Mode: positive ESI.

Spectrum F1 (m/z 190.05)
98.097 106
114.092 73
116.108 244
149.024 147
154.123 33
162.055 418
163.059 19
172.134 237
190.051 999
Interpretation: No formula scored well. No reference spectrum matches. Retention time: 5.0 min.

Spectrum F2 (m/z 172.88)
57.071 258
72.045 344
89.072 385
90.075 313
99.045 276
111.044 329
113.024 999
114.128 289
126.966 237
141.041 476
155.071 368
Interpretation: No formula scored well. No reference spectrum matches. Retention time: 5.2 min.

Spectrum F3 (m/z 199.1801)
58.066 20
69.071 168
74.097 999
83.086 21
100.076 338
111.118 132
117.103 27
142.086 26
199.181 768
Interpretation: By mass alone: 111.118 C8H15+, 100.076 C5H10NO+, 74.097 C4H12N+. No formula scored well. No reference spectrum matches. Retention time: 5.1 min.

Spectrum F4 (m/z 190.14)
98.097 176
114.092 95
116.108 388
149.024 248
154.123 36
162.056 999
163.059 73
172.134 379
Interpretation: No formula scored well. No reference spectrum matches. Retention time: 5.0 min.

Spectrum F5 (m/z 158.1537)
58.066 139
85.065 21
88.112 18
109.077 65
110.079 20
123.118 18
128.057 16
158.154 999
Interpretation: By mass alone: 88.112 C5H14N+, 85.065 C5H9O+. No formula scored well. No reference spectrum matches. Retention time: 4.8 min.

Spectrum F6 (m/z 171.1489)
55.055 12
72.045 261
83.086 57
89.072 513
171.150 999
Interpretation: By mass alone: 89.072 C3H9N2O+, 83.086 C6H11+. No formula scored well. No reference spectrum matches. Retention time: 4.8 min.

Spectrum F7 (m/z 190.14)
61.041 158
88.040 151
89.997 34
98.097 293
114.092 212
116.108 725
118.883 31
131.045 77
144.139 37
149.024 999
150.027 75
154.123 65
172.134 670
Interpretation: By mass alone: 98.097 C6H12N+. No formula scored well. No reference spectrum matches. Retention time: 4.7 min.

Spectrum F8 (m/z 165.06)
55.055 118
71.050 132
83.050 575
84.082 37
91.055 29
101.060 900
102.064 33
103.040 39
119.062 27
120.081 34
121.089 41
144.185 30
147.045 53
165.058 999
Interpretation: By mass alone: 101.060 C5H9O2+, 71.050 C4H7O+. No formula scored well. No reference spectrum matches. Retention time: 5.1 min.

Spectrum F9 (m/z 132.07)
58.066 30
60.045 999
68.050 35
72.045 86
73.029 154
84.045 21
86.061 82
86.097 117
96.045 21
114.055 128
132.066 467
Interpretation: No formula scored well. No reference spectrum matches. Retention time: 5.2 min.

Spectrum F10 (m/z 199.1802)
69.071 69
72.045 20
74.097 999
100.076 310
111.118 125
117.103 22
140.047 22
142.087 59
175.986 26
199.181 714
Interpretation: By mass alone: 111.118 C8H15+, 100.076 C5H10NO+, 74.097 C4H12N+. No formula scored well. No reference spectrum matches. Retention time: 4.8 min.

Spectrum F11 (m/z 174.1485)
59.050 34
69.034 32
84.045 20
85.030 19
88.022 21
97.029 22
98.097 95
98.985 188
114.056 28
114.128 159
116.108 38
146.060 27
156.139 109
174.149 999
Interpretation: By mass alone: 156.139 C9H18NO+, 116.108 C6H14NO+, 114.128 C7H16N+, 98.097 C6H12N+. No formula scored well. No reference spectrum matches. Retention time: 5.2 min.

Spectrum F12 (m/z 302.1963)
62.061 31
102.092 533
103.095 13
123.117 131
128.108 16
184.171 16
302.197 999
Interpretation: By mass alone: 123.117 C9H15+, 102.092 C5H12NO+. No formula scored well. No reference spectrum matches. Retention time: 4.9 min.

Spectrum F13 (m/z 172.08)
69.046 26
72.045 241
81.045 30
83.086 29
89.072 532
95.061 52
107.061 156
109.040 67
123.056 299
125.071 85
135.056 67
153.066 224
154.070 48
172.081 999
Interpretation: Ion formula C7H11N2O3+; adduct and structure open. The selected precursor is its M+1 isotope peak. (p = 0.97). Retention time: 5.0 min.

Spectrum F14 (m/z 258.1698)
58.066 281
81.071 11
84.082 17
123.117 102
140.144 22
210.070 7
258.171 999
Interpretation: By mass alone: 140.144 C9H18N+, 123.117 C9H15+. No formula scored well. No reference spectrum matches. Retention time: 5.1 min.

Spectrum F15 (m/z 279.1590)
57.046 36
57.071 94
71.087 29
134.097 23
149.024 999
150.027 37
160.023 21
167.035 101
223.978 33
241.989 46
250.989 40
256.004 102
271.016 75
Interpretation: No formula scored well. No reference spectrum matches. Retention time: 4.9 min.

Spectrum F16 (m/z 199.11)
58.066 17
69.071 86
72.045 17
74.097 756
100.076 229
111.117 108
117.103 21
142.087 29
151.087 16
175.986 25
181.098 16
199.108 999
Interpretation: By mass alone: 111.117 C8H15+, 100.076 C5H10NO+, 74.097 C4H12N+, 69.071 C5H9+. No formula scored well. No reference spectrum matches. Retention time: 4.8 min.

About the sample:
Organism: Pseudomonas_sp
Mass spectrometer: Q Exactive
Study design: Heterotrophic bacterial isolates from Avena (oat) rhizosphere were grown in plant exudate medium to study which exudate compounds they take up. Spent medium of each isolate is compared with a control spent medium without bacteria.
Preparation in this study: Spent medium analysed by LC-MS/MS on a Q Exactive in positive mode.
Material: spent medium
Method: Q Exactive, positive mode, LC-MS/MS
Treatment: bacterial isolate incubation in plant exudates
Strain: URHB0015
Data set: Avena isolates exudates uptake
